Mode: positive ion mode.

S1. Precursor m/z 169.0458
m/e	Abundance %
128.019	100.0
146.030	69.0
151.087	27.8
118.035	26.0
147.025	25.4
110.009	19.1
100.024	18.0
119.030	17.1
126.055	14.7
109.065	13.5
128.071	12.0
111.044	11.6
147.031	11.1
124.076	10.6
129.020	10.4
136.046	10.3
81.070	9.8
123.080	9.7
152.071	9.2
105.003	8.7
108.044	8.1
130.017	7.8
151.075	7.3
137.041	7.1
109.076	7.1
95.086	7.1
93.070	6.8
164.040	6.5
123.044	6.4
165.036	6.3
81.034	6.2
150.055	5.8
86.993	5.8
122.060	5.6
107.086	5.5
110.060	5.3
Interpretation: No annotation. Eluted at 0.2 min.

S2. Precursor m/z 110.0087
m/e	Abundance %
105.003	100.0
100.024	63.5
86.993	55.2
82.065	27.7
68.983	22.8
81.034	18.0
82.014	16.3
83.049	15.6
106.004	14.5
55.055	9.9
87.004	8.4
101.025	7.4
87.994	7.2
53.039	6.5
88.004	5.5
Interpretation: Reads as magnesium adduct ion (MgC3H4NO2+). Confidence 0.96. Eluted at 0.2 min.

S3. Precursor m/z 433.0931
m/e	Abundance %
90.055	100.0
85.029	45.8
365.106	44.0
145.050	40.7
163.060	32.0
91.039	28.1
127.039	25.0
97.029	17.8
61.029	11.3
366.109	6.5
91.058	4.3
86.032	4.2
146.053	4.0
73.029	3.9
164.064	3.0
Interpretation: Fragments with one fitting formula: 145.050 C6H9O4+, 90.055 C3H8NO2+, 85.029 C4H5O2+. Eluted at 0.2 min.

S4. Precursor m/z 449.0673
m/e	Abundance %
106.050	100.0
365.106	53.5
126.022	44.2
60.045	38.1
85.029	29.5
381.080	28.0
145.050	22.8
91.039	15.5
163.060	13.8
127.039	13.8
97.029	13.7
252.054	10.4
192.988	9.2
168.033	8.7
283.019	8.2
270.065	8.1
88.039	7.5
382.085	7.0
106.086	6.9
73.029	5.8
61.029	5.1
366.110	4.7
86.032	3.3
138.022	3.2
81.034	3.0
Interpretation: Fragments with one fitting formula: 106.050 C3H8NO3+, 85.029 C4H5O2+, 60.045 C2H6NO+. Eluted at 0.2 min.

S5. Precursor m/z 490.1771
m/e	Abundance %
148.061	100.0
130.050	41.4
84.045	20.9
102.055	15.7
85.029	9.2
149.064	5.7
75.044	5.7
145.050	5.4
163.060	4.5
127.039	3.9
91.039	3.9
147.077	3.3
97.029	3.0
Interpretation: Reads as magnesium adduct ion (MgC17H30N4O11+). Confidence 0.56. Eluted at 0.3 min.

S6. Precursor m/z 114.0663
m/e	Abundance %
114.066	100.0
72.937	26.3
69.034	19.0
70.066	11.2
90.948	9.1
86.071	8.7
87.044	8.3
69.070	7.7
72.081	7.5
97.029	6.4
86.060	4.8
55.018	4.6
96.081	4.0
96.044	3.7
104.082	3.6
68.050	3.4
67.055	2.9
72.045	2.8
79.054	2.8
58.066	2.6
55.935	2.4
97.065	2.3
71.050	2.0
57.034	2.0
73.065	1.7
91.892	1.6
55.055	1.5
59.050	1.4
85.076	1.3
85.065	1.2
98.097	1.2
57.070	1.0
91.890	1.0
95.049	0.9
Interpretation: Ion formula probably C4H8N3O+. Eluted at 0.4 min.

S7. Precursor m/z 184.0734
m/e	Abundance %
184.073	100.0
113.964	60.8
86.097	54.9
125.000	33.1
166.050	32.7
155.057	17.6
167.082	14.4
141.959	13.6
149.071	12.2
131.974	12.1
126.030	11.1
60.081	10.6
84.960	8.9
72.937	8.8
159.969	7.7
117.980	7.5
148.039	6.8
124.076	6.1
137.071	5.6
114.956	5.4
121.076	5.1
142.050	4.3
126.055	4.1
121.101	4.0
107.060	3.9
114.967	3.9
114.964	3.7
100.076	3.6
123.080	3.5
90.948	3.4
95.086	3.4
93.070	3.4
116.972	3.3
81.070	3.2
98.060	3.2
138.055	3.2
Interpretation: The ion is C5H15NO4P+. Eluted at 0.4 min.

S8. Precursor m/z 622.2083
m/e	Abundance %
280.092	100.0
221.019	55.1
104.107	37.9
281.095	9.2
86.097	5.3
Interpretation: Fragments with one fitting formula: 104.107 C5H14NO+, 86.097 C5H12N+. Eluted at 0.4 min.

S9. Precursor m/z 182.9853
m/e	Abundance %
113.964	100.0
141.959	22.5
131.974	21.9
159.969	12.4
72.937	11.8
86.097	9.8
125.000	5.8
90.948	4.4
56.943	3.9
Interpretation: Reads as inorganic or metal-containing ion. Confidence 0.80. Eluted at 0.5 min.

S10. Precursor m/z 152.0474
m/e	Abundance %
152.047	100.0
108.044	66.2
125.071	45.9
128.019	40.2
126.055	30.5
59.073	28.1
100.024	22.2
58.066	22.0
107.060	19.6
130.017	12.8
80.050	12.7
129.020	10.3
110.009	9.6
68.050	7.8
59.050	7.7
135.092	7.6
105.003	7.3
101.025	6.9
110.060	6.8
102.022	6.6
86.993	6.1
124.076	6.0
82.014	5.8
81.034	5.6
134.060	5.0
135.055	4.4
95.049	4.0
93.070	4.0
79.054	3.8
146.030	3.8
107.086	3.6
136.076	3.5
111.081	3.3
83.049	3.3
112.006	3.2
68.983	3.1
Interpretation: Fragments with one fitting formula: 108.044 C6H6NO+, 80.050 C5H6N+, 58.066 C3H8N+. Eluted at 0.5 min.

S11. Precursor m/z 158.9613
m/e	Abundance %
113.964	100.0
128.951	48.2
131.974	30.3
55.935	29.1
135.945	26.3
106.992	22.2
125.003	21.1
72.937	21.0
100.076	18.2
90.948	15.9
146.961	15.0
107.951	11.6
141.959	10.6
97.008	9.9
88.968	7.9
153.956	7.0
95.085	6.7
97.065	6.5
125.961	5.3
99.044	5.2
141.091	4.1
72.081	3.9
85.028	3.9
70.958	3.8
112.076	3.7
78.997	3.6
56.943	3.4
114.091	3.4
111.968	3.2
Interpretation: Reads as inorganic or metal-containing ion. Confidence 0.80. Eluted at 0.5 min.

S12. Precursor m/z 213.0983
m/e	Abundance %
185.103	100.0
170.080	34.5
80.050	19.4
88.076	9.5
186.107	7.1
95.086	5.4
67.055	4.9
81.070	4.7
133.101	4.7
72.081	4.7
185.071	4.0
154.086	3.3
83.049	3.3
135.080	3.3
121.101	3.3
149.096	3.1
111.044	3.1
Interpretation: Tentatively CN(C=O)c1c(N)n(C)c(=O)n(C)c1=O (C8H12N4O3, [M+H]+). Class: Diazines. A better scan would help confirm this. Confidence 0.67. Eluted at 0.5 min.
Ranked candidates for C8H12N4O3 [M+H]+: CN(C=O)c1c(N)n(C)c(=O)n(C)c1=O: 0.67 | not listed: 0.33

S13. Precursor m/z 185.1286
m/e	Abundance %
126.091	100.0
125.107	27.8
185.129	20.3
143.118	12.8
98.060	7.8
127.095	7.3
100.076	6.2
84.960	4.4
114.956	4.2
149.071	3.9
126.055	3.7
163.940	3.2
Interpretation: Ion C9H17N2O2+, likely [M+H]+ of C9H16N2O2; structure open. Confidence 0.87. Eluted at 0.6 min.
Ranked candidates for C9H16N2O2 [M+H]+: N-[3-(2-oxopyrrolidin-1-yl)propyl]acetamide, CC(=O)NCCCN1CCCC1=O: 0.44 | not listed: 0.56

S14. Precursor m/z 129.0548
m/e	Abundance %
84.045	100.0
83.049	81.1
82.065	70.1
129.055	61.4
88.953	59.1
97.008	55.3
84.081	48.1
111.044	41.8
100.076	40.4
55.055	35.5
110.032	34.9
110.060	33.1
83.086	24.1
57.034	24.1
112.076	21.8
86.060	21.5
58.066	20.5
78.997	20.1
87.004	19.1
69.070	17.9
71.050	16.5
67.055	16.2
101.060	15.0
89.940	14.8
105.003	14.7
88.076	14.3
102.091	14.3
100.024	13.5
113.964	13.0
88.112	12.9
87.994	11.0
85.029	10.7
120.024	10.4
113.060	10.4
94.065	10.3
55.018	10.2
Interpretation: Precursor loses H2O to 111.044, CO to 101.060, CH2O2 to 83.049, C2H2O3 to 55.055. Fragments with one fitting formula: 111.044 C6H7O2+, 84.045 C4H6NO+, 83.049 C5H7O+. Eluted at 0.6 min.

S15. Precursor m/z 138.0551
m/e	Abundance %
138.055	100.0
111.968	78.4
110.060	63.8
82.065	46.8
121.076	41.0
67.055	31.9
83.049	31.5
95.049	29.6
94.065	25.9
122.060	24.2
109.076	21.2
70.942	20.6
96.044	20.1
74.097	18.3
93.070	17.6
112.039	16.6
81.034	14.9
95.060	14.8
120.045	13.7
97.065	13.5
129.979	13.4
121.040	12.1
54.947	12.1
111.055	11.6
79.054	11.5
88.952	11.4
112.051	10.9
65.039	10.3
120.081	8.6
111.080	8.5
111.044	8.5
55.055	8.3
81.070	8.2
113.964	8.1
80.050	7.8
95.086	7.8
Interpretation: The ion is C7H8NO2+. Eluted at 0.6 min.

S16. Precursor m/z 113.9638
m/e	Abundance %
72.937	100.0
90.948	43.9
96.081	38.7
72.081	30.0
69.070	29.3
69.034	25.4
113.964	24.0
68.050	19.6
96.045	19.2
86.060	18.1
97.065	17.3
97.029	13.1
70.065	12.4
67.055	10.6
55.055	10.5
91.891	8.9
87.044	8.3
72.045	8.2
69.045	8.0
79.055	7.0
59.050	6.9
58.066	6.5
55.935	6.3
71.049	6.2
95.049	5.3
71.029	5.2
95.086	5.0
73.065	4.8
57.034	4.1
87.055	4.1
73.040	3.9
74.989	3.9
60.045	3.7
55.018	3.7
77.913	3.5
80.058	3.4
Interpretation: Reads as iron adduct ion (FeC2H4NO+). Confidence 0.97. Eluted at 0.7 min.

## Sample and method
Species: Homo sapiens
Acquired on: Q Exactive
Material: human milk
